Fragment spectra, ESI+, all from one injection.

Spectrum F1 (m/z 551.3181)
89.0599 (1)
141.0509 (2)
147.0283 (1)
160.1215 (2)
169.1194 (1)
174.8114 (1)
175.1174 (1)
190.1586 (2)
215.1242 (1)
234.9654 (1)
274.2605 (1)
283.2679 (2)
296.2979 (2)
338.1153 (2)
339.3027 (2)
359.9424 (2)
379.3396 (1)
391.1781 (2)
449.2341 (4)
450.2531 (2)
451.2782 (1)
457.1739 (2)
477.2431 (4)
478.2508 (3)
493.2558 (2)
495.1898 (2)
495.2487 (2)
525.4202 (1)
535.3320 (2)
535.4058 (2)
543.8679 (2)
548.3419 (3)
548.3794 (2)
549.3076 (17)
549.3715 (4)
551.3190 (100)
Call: Ion formula probably C28H48NaO9+. This ion alone may not settle the call. Observed at 7.5 min.

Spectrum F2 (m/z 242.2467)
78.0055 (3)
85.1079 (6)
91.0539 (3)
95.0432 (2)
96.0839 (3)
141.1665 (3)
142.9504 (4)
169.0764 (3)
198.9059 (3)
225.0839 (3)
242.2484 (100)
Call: Ion formula probably C15H32NO+. This scan alone may not settle the call. Observed at 7.5 min.

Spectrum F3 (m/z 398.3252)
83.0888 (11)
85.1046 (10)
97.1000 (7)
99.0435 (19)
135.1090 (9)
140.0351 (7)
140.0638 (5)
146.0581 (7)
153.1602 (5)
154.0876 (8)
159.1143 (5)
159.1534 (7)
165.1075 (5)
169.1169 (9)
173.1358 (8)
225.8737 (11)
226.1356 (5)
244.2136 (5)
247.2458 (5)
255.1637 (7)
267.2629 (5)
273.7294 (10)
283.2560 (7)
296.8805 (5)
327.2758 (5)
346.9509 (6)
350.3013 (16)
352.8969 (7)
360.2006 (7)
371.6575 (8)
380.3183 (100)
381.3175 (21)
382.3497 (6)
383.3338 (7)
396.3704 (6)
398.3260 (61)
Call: Ion formula probably C23H44NO4+. Observed at 7.5 min.

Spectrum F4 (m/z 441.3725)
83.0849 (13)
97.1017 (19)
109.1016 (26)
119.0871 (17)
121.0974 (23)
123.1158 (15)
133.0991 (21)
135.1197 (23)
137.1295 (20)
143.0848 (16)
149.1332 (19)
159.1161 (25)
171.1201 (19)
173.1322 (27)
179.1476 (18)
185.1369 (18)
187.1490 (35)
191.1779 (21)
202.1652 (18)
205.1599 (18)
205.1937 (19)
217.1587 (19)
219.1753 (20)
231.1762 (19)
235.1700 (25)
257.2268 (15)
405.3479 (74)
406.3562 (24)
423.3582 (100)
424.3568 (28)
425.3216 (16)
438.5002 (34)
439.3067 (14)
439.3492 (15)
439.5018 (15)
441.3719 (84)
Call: Ion formula probably C30H49O2+. Observed at 7.5 min.

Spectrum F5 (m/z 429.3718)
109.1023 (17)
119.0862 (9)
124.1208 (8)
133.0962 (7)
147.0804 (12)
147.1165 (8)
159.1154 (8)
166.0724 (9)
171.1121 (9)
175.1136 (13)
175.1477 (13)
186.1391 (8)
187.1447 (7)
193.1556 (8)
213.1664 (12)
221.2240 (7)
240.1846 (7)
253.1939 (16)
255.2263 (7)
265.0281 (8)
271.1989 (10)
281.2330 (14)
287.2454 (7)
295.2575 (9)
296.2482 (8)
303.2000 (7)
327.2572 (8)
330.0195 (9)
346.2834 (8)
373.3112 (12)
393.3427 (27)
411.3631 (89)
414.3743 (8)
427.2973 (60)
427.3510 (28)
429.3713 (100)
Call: The ion is C29H49O2+. Observed at 7.5 min.

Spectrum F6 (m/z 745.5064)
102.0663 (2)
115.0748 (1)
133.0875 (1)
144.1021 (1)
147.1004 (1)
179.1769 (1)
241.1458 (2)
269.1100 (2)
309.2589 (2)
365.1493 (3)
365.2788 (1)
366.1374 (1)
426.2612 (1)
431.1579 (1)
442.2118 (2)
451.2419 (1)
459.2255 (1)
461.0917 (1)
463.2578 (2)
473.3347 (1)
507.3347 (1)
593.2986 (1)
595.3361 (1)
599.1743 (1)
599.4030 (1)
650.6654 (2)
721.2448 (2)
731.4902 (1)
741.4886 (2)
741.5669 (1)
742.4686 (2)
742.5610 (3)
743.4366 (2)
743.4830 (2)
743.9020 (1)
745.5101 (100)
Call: Ion formula probably C38H74NaO12+. This scan alone may not settle the call. Observed at 7.6 min.

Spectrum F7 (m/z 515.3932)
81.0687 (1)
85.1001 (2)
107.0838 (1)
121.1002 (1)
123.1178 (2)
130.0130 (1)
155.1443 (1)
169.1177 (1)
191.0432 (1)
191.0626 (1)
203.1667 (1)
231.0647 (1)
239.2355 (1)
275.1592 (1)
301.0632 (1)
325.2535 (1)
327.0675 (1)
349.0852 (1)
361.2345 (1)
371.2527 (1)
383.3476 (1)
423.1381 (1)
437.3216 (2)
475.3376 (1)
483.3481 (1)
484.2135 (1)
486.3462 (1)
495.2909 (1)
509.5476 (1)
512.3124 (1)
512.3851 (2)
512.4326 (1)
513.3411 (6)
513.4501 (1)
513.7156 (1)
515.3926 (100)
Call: Low-mass fragments fit 121.1002 C9H13+, 85.1001 C6H13+. No confident formula. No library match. Observed at 7.6 min.

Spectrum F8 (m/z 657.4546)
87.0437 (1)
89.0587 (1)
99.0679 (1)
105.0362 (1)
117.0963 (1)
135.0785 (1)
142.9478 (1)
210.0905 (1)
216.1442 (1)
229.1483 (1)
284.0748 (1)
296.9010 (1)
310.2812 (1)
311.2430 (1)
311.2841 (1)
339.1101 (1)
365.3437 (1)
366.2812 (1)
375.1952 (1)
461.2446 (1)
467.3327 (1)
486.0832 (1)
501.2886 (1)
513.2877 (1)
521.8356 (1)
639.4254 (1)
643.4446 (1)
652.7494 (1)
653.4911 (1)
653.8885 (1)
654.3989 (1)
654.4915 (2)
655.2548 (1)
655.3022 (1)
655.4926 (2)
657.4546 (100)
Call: Ion formula probably C34H66NaO10+. This ion alone may not settle the call. Observed at 7.6 min.

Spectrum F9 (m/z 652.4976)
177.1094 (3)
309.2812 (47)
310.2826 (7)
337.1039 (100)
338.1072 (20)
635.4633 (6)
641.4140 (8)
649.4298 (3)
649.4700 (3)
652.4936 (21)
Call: Ion formula probably C34H70NO10+. This scan alone may not settle the call. Observed at 7.6 min.

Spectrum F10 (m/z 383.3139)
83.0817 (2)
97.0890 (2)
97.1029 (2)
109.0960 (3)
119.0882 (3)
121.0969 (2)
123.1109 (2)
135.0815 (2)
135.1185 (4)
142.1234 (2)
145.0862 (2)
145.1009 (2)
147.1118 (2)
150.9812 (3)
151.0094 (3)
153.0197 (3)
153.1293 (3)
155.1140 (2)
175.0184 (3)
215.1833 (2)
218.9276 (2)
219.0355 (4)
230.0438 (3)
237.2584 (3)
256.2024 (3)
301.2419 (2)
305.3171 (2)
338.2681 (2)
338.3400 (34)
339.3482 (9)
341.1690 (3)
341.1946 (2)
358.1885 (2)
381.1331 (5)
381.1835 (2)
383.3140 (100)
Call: Low-mass fragments fit 147.1118 C6H15N2O2+, 145.1009 C11H13+, 145.0862 C7H13O3+, 121.0969 C4H13N2O2+. No confident formula. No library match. Observed at 7.6 min.

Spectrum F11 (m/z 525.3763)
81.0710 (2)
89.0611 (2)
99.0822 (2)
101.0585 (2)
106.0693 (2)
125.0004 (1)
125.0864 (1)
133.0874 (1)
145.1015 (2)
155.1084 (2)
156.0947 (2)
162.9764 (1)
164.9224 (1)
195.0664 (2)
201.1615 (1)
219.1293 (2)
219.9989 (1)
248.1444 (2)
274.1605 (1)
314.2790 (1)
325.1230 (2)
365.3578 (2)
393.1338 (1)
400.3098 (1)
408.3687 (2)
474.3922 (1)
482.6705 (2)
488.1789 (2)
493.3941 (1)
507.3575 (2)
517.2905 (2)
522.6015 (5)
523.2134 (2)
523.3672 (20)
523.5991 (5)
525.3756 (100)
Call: Ion formula probably C28H54NaO7+. This scan alone may not settle the call. Observed at 7.7 min.

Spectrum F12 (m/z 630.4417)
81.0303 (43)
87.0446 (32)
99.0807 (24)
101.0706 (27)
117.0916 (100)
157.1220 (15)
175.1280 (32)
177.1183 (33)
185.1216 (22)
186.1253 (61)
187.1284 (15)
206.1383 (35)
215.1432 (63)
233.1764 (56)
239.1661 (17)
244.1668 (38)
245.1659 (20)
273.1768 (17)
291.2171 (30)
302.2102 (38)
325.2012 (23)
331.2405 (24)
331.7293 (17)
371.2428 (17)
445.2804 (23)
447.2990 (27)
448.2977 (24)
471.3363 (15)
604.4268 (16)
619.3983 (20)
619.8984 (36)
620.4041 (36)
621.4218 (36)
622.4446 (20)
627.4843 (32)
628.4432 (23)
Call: Low-mass fragments fit 117.0916 C6H13O2+, 101.0706 C4H9N2O+, 99.0807 C6H11O+, 87.0446 C4H7O2+. No confident formula. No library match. Observed at 7.7 min.

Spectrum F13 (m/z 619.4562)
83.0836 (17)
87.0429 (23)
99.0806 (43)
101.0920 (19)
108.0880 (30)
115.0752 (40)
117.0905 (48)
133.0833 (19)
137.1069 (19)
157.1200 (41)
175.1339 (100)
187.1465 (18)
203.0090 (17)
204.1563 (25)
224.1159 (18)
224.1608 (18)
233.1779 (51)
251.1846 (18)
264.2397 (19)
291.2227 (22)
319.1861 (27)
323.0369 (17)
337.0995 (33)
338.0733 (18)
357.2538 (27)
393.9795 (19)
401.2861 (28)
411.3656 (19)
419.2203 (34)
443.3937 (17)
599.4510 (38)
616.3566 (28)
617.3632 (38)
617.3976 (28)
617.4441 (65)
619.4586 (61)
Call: Precursor loses HF to 599.4510. Low-mass fragments fit 137.1069 C8H13N2+, 99.0806 C6H11O+. No confident formula. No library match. Observed at 7.7 min.

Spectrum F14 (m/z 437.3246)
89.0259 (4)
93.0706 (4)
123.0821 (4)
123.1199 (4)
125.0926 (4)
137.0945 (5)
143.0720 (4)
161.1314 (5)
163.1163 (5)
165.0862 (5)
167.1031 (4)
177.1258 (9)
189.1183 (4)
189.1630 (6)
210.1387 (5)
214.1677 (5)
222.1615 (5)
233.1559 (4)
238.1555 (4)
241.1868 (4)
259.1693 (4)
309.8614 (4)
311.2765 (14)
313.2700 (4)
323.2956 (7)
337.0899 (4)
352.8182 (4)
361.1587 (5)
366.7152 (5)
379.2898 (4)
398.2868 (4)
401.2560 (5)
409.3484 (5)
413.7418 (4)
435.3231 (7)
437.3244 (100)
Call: Ion formula probably C26H45O5+. This scan alone may not settle the call. Observed at 7.7 min.

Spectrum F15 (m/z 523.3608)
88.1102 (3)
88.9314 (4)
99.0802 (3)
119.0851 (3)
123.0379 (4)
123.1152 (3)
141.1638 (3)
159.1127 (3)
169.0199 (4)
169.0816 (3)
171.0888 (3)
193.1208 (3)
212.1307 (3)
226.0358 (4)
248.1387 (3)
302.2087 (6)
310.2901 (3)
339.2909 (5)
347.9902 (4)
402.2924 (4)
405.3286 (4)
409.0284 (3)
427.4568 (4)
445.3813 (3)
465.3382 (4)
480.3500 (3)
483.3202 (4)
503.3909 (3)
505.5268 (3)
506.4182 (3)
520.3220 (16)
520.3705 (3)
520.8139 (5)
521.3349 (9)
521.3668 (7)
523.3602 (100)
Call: Ion formula probably C30H51O7+. This scan alone may not settle the call. Observed at 7.7 min.

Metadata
Organism: Homo sapiens
MS platform: maXis
Study design: Stool samples from people who do or do not consume fermented foods were analysed by untargeted LC-MS/MS to find metabolites linked to fermented food consumption. Samples come from a 4-week longitudinal cohort.
Preparation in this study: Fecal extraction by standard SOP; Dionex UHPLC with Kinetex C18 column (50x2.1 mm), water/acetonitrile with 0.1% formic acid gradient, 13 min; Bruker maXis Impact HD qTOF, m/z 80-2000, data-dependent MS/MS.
Material: feces
Study: Danone fermentation study
